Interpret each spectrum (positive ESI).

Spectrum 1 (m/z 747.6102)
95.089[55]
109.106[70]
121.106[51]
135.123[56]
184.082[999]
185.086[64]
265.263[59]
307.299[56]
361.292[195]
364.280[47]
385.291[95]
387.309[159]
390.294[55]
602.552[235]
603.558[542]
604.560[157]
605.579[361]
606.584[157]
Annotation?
Best ion formula, uncertain: C42H85NO7P+. The selected precursor is its M+1 isotope peak. Observed at 12.4 min.

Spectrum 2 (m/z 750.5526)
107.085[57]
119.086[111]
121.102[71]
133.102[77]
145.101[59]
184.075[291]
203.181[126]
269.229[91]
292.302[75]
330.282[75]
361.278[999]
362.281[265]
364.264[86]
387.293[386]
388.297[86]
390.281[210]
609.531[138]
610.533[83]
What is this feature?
Neutral losses: C2H8NO4P to 609.531. Fragments with one fitting formula: 145.101 C11H13+, 121.102 C9H13+, 119.086 C9H11+, 107.085 C8H11+. No confident formula. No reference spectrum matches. Observed at 12.5 min.

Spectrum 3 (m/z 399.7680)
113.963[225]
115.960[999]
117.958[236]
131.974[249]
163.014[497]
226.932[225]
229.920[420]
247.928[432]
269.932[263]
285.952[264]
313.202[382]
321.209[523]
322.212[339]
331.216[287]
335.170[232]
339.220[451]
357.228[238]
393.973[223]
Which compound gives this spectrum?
Reads as inorganic or metal-containing ion. A better scan would help confirm this. Observed at 16.6 min.

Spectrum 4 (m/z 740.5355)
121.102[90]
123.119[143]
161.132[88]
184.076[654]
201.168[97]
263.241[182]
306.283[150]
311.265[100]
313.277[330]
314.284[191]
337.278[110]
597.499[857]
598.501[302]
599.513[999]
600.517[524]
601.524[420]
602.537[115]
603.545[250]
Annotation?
Neutral losses: C2H8NO4P to 599.513. Fragments with one fitting formula: 161.132 C12H17+, 121.102 C9H13+. No confident formula. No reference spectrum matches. Observed at 11.6 min.

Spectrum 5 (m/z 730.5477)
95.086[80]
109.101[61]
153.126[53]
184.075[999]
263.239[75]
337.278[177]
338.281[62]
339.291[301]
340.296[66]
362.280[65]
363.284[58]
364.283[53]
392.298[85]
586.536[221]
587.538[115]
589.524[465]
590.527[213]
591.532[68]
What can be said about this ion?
Fragments with one fitting formula: 109.101 C8H13+, 95.086 C7H11+. No confident formula. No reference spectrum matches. Observed at 12.5 min.

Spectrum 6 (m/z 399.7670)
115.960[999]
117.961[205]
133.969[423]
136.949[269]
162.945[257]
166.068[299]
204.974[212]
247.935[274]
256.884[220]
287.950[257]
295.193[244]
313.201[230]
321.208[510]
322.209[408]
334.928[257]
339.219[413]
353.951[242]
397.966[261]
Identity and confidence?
Reads as inorganic or metal-containing ion. A better scan would help confirm this. Observed at 16.6 min.

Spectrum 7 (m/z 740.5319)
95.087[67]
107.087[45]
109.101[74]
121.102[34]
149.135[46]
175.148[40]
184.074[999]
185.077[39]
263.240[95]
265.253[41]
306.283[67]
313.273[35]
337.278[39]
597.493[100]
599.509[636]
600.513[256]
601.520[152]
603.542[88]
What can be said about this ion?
Neutral losses: C2H8NO4P to 599.509. Fragments with one fitting formula: 109.101 C8H13+. No confident formula. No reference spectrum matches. Observed at 11.7 min.

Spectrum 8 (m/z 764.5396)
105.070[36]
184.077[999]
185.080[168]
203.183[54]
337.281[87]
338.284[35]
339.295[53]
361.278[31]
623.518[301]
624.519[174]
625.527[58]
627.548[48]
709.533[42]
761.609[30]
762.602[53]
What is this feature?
Best ion formula, uncertain: C40H79NO10P+. The call may need more than this one scan. Observed at 11.7 min.
Peak assignments: 184.077: C12H10NO+; 624.519: C37H70NO6+; 625.527: C38H74O4P+; 627.548: C38H76O4P+; 709.533: C38H78O9P+

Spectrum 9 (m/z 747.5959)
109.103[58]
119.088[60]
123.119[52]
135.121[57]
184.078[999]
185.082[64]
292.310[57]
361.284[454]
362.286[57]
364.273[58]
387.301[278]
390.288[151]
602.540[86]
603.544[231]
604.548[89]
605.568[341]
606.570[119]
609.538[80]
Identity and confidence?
Best ion formula, uncertain: C41H84N2O7P+. This ion alone may not settle the call. Observed at 12.5 min.
Peak assignments: 605.568: C35H78N2O3P+

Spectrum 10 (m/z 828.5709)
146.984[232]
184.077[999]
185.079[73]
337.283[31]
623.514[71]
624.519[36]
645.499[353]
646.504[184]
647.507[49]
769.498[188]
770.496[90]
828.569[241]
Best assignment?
The ion is C43H84NNaO10P+. This ion alone may not settle the call. Observed at 11.7 min.

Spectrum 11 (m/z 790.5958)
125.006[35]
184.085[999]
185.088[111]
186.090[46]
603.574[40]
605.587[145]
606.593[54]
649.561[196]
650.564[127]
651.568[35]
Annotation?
A weak lead: PS O-37:1, C43H84NO9P, [M+H]+. A better scan would help confirm this. Observed at 12.1 min.
Peak assignments: 605.587: C40H77O3+; 650.564: C40H77NO3P+

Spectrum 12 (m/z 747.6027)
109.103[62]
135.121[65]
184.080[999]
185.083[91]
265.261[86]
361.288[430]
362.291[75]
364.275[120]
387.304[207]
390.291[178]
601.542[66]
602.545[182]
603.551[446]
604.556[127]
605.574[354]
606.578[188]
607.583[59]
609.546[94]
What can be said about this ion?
Best ion formula, uncertain: C41H84N2O7P+. This ion alone may not settle the call. Observed at 12.4 min.

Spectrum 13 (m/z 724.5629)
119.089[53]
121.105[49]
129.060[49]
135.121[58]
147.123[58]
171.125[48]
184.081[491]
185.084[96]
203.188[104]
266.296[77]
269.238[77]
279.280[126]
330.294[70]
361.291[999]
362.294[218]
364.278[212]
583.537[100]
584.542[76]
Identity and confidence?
Best ion formula, uncertain: C42H79NO6P+. This ion alone may not settle the call. Observed at 12.4 min.

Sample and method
Source: Homo sapiens
Acquired on: maXis
Study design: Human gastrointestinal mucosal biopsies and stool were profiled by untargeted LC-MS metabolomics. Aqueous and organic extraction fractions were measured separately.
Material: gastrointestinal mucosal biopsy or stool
Method: organic extract, maXis
Dataset: Human dataset
Repository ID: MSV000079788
